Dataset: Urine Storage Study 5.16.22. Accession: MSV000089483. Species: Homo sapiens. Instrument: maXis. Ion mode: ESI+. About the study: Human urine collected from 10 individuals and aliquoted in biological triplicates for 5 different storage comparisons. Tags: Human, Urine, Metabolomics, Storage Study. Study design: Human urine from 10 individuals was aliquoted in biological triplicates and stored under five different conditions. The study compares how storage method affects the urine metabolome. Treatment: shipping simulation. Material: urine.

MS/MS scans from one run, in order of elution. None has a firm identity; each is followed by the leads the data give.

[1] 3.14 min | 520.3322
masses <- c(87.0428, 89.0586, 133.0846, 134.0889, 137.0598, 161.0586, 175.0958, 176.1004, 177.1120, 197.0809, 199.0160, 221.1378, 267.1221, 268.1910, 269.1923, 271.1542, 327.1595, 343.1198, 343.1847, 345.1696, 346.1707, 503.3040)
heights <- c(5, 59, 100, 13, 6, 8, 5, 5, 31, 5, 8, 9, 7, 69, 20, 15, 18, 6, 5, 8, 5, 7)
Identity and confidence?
Likely undecaethylene glycol, OCCOCCOCCOCCOCCOCCOCCOCCOCCOCCOCCO (C22H46O12, [M+NH4]+). A better scan would help confirm this.
Structure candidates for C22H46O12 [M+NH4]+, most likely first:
undecaethylene glycol, OCCOCCOCCOCCOCCOCCOCCOCCOCCOCCOCCO, p=0.78
CCOC(O)COCCOCCOCCOCCOCCOCCOCCOCCOCCO, p=0.06
something else, p=0.16

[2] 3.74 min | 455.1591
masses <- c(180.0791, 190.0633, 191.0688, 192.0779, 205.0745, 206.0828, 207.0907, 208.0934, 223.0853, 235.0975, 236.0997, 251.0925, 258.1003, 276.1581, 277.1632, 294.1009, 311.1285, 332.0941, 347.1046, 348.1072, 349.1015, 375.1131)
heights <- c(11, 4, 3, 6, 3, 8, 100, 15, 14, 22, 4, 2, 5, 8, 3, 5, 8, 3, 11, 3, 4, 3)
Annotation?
C22H24ClN6O3+; most likely C22H23ClN6O3 as [M+H]+. No structure assigned. Class: Azoles.
Structure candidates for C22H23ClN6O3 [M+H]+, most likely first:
CC(O)CC(O)c1nc(Cl)c(CO)n1Cc1ccc(-c2ccccc2-c2nn[nH]n2)cc1 (in silico), p=0.17
something else, p=0.83

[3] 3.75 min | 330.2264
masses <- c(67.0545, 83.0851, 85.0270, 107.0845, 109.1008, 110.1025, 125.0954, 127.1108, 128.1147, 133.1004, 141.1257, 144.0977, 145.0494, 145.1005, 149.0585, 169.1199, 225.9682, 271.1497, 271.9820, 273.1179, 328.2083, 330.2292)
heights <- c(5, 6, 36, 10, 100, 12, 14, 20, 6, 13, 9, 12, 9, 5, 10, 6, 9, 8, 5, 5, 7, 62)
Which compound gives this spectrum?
Fragments with one fitting formula: 109.1008 C8H13+, 107.0845 C8H11+, 83.0851 C6H11+, 67.0545 C5H7+. Candidate ion formulas, none certain: C17H32NO5+ 0.68. The first would be C17H31NO5 as [M+H]+.

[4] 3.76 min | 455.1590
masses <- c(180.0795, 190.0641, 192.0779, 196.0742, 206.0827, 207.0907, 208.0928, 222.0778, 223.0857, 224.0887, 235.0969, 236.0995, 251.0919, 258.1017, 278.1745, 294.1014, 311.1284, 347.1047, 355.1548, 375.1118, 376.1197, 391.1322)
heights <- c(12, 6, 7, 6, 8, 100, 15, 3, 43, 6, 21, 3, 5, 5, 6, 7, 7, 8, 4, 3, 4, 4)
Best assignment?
C22H24ClN6O3+; most likely C22H23ClN6O3 as [M+H]+. No structure assigned. Class: Azoles.
Structure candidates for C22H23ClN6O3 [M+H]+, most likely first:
CC(O)CC(O)c1nc(Cl)c(CO)n1Cc1ccc(-c2ccccc2-c2nn[nH]n2)cc1 (in silico), p=0.17
something else, p=0.83

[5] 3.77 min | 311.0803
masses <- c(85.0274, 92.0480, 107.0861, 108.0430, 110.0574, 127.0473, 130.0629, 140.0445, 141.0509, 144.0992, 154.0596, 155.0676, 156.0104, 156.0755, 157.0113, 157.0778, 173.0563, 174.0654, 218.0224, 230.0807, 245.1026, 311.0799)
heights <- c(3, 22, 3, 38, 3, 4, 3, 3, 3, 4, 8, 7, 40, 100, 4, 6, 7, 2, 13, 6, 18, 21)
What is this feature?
Likely Sulfadimethoxine, COc1cc(NS(=O)(=O)c2ccc(N)cc2)nc(OC)n1 (C12H14N4O4S, [M+H]+). Class: Benzene and substituted derivatives.
Structure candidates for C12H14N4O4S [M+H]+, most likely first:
Sulfadimethoxine, COc1cc(NS(=O)(=O)c2ccc(N)cc2)nc(OC)n1, p=0.78
sulphamoprine, COc1cc(OC)nc(NS(=O)(=O)c2ccc(N)cc2)n1, p=0.09
Sulfadoxine, COc1ncnc(NS(=O)(=O)c2ccc(N)cc2)c1OC, p=0.05
something else, p=0.08

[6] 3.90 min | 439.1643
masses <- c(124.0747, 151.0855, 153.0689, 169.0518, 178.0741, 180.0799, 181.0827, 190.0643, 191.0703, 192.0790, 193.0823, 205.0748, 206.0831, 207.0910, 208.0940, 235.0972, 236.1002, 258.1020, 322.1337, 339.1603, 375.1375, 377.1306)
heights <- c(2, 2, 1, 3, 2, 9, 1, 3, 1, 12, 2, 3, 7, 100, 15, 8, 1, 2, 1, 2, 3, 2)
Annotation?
Tentatively CC(O)CCc1nc(Cl)c(CO)n1Cc1ccc(-c2ccccc2-c2nn[nH]n2)cc1 or a related isomer (C22H23ClN6O2, [M+H]+).
Structure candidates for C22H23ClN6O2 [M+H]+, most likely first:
CC(O)CCc1nc(Cl)c(CO)n1Cc1ccc(-c2ccccc2-c2nn[nH]n2)cc1, p=0.41
CCCC(O)c1nc(Cl)c(CO)n1Cc1ccc(-c2ccccc2-c2nn[nH]n2)cc1, p=0.06
something else, p=0.53

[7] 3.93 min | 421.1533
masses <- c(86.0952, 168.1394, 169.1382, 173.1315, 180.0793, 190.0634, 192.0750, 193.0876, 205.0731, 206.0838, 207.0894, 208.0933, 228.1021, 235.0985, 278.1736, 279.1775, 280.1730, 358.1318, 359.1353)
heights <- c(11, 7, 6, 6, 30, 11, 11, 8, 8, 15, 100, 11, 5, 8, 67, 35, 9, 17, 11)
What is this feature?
Likely Losartan Carboxaldehyde, CCCCc1nc(Cl)c(C=O)n1Cc1ccc(-c2ccccc2-c2nn[nH]n2)cc1 (C22H21ClN6O, [M+H]+). Class: Azoles.
Structure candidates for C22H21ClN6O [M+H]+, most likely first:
Losartan Carboxaldehyde, CCCCc1nc(Cl)c(C=O)n1Cc1ccc(-c2ccccc2-c2nn[nH]n2)cc1, p=0.79
something else, p=0.21

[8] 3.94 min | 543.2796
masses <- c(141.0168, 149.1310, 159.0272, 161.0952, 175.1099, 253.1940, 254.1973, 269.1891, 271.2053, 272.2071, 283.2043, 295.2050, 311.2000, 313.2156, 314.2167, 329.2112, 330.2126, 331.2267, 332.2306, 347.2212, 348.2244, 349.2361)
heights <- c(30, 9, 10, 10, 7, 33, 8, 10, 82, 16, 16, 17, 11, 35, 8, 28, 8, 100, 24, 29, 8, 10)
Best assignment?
Tentatively Cortolone-3-glucuronide, CC12CC(OC3OC(C(=O)O)C(O)C(O)C3O)CCC1CCC1C2C(=O)CC2(C)C1CCC2(O)C(O)CO or a related isomer (C27H42O11, [M+H]+). Class: Steroids and steroid derivatives.
Structure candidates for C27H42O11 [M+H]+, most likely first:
CC12CCC(OC3OC(C(=O)O)C(O)C(O)C3O)CC1CCC1C2C(=O)CC2(C)C1CCC2(O)C(O)CO, p=0.23
Cortolone-3-glucuronide, CC12CC(OC3OC(C(=O)O)C(O)C(O)C3O)CCC1CCC1C2C(=O)CC2(C)C1CCC2(O)C(O)CO, p=0.13
CC12CCC(O)CC1CCC1C2C(O)CC2(C)C1CCC2(O)C(=O)COC1OC(C(=O)O)C(O)C(O)C1O, p=0.05
something else, p=0.59

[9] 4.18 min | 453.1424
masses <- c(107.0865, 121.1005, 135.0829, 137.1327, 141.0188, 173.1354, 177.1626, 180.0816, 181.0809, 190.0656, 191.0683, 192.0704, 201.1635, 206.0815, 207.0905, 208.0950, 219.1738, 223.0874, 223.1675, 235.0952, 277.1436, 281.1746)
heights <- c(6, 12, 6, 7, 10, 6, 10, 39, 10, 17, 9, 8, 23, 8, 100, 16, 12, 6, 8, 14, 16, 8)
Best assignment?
C22H22ClN6O3+; most likely C22H21ClN6O3 as [M+H]+. No structure assigned.
Structure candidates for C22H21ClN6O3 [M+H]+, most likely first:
CCC(O)Cc1nc(Cl)c(C(=O)O)n1Cc1ccc(-c2ccccc2-c2nn[nH]n2)cc1 (in silico), p=0.05
CC(O)CCc1nc(Cl)c(C(=O)O)n1Cc1ccc(-c2ccccc2-c2nn[nH]n2)cc1 (in silico), p=0.04
CCC(O)C(O)c1nc(Cl)c(C=O)n1Cc1ccc(-c2ccccc2-c2nn[nH]n2)cc1 (in silico), p=0.03
something else, p=0.88

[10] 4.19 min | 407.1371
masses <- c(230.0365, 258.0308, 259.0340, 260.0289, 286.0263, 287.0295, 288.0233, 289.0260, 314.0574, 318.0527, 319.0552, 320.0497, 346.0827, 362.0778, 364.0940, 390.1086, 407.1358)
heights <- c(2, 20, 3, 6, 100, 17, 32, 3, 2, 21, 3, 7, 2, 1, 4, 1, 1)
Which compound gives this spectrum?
Amlodipine metabolite M9, CCOC(=O)c1c(COCCN)nc(C)c(C(=O)OC)c1-c1ccccc1Cl; C20H23ClN2O5, [M+H]+. No standard was run. Much of the strong signal is not assigned to this ion.

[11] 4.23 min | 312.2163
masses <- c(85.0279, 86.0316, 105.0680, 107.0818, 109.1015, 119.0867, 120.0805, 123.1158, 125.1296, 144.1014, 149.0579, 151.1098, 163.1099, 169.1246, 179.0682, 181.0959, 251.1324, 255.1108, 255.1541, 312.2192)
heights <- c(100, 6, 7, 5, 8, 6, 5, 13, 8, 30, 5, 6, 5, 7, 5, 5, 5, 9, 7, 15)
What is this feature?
Ion formula C17H30NO4+; adduct and structure open. Class: Fatty Acyls. A better scan would help confirm this.

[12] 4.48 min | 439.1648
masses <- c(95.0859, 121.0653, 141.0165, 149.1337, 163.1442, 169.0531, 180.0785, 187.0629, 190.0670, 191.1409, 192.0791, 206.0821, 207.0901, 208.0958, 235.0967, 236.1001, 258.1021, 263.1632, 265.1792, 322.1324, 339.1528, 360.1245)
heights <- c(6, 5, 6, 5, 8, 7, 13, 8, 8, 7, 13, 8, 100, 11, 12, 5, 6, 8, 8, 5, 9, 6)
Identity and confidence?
Tentatively CC(O)CCc1nc(Cl)c(CO)n1Cc1ccc(-c2ccccc2-c2nn[nH]n2)cc1 or a related isomer (C22H23ClN6O2, [M+H]+).
Structure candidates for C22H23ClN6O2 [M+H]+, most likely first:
CC(O)CCc1nc(Cl)c(CO)n1Cc1ccc(-c2ccccc2-c2nn[nH]n2)cc1, p=0.41
CCCC(O)c1nc(Cl)c(CO)n1Cc1ccc(-c2ccccc2-c2nn[nH]n2)cc1, p=0.06
something else, p=0.53

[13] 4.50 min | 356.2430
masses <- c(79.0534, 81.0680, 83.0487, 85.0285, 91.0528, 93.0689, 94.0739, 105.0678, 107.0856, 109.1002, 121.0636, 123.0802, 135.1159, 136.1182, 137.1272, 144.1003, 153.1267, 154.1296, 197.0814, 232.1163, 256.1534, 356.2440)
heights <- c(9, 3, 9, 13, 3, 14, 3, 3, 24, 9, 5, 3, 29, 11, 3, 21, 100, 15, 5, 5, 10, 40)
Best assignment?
C19H34NO5+; most likely C19H33NO5 as [M+H]+. No structure assigned. Class: Fatty Acyls.

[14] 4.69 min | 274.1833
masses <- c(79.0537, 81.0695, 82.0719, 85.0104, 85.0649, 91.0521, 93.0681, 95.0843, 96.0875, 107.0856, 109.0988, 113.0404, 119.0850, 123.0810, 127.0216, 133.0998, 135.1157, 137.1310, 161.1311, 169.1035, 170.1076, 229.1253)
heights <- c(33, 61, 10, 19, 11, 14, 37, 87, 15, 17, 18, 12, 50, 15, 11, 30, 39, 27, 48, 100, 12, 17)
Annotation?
Neutral losses: C2H7N to 229.1253. Tentative composition C14H28NO2S+.

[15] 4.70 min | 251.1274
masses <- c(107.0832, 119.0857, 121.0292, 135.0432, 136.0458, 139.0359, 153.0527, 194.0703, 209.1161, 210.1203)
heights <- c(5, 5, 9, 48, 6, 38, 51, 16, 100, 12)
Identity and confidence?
Neutral losses: C2H2O to 209.1161. C14H19O4+; most likely C14H18O4 as [M+H]+. No structure assigned.

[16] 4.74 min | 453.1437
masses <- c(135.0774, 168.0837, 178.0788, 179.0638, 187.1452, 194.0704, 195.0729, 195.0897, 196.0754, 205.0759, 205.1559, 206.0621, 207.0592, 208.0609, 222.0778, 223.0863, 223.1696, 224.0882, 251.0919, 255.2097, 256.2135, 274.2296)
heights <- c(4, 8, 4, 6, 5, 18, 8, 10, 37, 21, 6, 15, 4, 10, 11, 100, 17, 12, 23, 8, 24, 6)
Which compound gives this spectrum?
Tentatively CCCCc1nc(Cl)c(C(=O)O)n1Cc1ccc(-c2ccc(O)cc2-c2nn[nH]n2)cc1 or a related isomer (C22H21ClN6O3, [M+H]+). Class: Benzene and substituted derivatives.
Structure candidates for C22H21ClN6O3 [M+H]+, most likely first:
CCCCc1nc(Cl)c(C(=O)O)n1Cc1ccc(-c2ccccc2-c2nn[nH]n2)c(O)c1 (in silico), p=0.09
CCCCc1nc(Cl)c(C(=O)O)n1Cc1ccc(-c2ccc(O)cc2-c2nn[nH]n2)cc1, p=0.08
CCCCc1nc(Cl)c(C(=O)O)n1Cc1ccc(-c2cc(O)ccc2-c2nn[nH]n2)cc1 (in silico), p=0.04
something else, p=0.79

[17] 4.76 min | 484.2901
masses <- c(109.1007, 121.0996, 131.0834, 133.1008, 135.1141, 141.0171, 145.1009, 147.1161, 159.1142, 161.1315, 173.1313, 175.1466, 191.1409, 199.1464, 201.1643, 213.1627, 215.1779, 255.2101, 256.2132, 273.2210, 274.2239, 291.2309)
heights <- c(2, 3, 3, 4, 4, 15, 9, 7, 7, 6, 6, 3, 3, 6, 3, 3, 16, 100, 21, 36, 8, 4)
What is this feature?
Likely Androsterone glucuronide, CC12CCC3C(CCC4CC(OC5OC(C(=O)O)C(O)C(O)C5O)CCC43C)C1CCC2=O or a close isomer (C25H38O8, [M+NH4]+). Class: Steroids and steroid derivatives.
Structure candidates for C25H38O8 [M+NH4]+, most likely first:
Androsterone glucuronide, CC12CCC3C(CCC4CC(OC5OC(C(=O)O)C(O)C(O)C5O)CCC43C)C1CCC2=O, p=0.75
5alpha-dihydrotestosterone 17-O-(beta-glucuronate), CC12CCC(=O)CC1CCC1C2CCC2(C)C(OC3OC(C(=O)O)C(O)C(O)C3O)CCC12, p=0.05
something else, p=0.20

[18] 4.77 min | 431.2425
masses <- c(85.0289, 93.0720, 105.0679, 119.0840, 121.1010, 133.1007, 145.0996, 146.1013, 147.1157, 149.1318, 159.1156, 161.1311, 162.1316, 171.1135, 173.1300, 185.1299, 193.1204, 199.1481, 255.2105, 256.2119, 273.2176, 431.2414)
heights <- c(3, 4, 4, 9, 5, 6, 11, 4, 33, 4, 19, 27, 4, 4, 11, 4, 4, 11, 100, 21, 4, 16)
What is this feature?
Neutral losses: C6H8O6 to 255.2105. Likely Androsterone glucuronide, CC12CCC3C(CCC4CC(OC5OC(C(=O)O)C(O)C(O)C5O)CCC43C)C1CCC2=O or a close isomer (C25H38O8, [M+H-2H2O]+). Class: Steroids and steroid derivatives.
Structure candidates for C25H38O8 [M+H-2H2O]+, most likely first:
Androsterone glucuronide, CC12CCC3C(CCC4CC(OC5OC(C(=O)O)C(O)C(O)C5O)CCC43C)C1CCC2=O, p=0.82
5alpha-dihydrotestosterone 17-O-(beta-glucuronate), CC12CCC(=O)CC1CCC1C2CCC2(C)C(OC3OC(C(=O)O)C(O)C(O)C3O)CCC12, p=0.06
something else, p=0.12

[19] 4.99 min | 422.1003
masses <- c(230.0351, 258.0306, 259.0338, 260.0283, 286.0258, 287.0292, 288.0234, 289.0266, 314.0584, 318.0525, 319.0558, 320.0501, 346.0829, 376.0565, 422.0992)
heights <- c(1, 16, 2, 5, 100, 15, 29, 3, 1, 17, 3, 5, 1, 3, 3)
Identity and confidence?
Likely O-Des[2-aminoethyl]-O-carboxymethyl dehydroamlodipine, CCOC(=O)c1c(COCC(=O)O)nc(C)c(C(=O)OC)c1-c1ccccc1Cl (C20H20ClNO7, [M+H]+). Class: Benzene and substituted derivatives.
Structure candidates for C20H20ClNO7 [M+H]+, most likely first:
O-Des[2-aminoethyl]-O-carboxymethyl dehydroamlodipine, CCOC(=O)c1c(COCC(=O)O)nc(C)c(C(=O)OC)c1-c1ccccc1Cl, p=0.88
something else, p=0.12

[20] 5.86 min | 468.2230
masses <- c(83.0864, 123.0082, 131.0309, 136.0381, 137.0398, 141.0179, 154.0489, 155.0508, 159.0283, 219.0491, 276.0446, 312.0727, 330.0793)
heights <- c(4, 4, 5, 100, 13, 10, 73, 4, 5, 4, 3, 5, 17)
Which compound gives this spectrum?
C23H34NO9+; most likely C23H33NO9 as [M+H]+. No structure assigned.

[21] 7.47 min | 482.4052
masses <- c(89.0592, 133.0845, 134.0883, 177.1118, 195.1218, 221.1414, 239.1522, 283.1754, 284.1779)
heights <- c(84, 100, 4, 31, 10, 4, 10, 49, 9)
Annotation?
C25H56NO7+; most likely C25H52O7 as [M+NH4]+. No structure assigned. Class: Organooxygen compounds.
Structure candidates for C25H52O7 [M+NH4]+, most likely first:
CCCCCCCCCCCCCOCCOCCOCCOCCOCCOCCO, p=0.27
CCCCCCCCCCCC(C)OCCOCCOCCOCCOCCOCCO (in silico), p=0.08
something else, p=0.65

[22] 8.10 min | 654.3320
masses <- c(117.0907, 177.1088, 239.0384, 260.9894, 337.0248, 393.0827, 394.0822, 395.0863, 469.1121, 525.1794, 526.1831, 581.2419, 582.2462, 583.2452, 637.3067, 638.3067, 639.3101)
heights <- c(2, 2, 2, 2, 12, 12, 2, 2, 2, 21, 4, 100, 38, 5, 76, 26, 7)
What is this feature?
Tentative composition C33H54NO8P2+. The call may need more than this one scan.
Structure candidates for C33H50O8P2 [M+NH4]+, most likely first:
CC(C)(C)c1ccc(OP2(=O)OCC3(CO2)COP(=O)(Oc2ccc(C(C)(C)C)cc2C(C)(C)C)OC3)c(C(C)(C)C)c1, p=0.30
something else, p=0.70
